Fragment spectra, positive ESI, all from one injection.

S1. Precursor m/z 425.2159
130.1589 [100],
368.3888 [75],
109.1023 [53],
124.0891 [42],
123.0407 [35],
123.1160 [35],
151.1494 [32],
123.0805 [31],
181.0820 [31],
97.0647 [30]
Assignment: Ion formula probably C20H34NaO8+. This spectrum alone may not be enough to confirm it. Retention 702 s.
Peaks:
151.1494 C11H19+
109.1023 C8H13+
97.0647 C6H9O+

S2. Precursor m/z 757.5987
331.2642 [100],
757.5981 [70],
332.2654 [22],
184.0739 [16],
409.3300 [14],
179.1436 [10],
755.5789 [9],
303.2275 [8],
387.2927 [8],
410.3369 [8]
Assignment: Ion formula probably C47H81O7+. Retention 703 s.
Chance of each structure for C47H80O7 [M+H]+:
28% CCCCCc1oc(CCCCCCCCCCC(=O)OCC(CO)OC(=O)CCCCCCCCCCc2oc(CCCCC)c(C)c2C)c(C)c1C
72% something else
Peaks:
757.5981 precursor
331.2642 C22H35O2+
184.0739 C9H12O4+•
179.1436 C12H19O+

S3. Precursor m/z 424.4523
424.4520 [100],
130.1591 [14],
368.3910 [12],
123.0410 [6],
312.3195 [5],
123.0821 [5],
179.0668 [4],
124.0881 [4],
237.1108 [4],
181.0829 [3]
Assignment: Ion formula probably C28H58NO+. Retention 705 s.

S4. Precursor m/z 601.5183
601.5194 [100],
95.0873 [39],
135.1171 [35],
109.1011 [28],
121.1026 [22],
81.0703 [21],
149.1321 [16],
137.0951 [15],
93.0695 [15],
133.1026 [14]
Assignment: Low-mass fragments fit 135.1171 C10H15+, 109.1011 C8H13+, 93.0695 C7H9+, 81.0703 C6H9+. Formula: undetermined. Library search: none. Retention 707 s.

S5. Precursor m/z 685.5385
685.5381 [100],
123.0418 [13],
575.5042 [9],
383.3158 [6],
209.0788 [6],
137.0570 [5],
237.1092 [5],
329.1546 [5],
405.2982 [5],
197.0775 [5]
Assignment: Ion formula probably C41H74NaO6+. Retention 789 s.
Peaks:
685.5381 precursor
405.2982 C23H42NaO4+
209.0788 C9H14NaO4+
137.0570 C6H10NaO2+

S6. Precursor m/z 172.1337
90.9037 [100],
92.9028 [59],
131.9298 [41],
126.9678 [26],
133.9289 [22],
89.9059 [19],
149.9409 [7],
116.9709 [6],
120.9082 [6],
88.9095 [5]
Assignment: Ion formula probably C9H18NO2+. Much of the strong signal is not assigned to this ion. Retention 793 s.

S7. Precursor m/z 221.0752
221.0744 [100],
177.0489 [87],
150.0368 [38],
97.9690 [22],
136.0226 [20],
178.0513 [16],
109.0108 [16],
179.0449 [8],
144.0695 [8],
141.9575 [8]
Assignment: [M+H]+ of C11H12N2OS, probably 2-(4-Morpholinyl)benzothiazole, c1ccc2sc(N3CCOCC3)nc2c1. Class: Benzothiazoles. This scan alone may not settle the call. Retention 810 s.
Chance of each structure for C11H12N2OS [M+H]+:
88% 2-(4-Morpholinyl)benzothiazole, c1ccc2sc(N3CCOCC3)nc2c1
12% something else
Peaks:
221.0744 precursor
177.0489 C9H9N2S+ (C2H4O lost)
150.0368 C8H8NS+ (C3H5NO lost)
136.0226 C7H6NS+ (piece *c1nc2ccccc2s1)
109.0108 C6H5S+
97.9690 C3NOS+

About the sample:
Source given for the study: food metagenome
MS platform: maXis
Preparation in this study: Ethanol extraction; C18 reversed-phase UHPLC; Bruker maXis Impact QTOF, positive polarity, LC-MS and LC-MS/MS.
Study design: Untargeted metabolomics of food samples from an Amazonian community along an urbanization gradient, compared with foods from a New York setting. Foods were extracted in ethanol and profiled by LC-MS/MS; no intervention design.
This injection: material: food; method: C18 RP-UHPLC, maXis Impact, positive mode; extract: ethanol; food: Cheese pastry; setting: Amazon food
Study: UrbanizationGradient Foods
Accession: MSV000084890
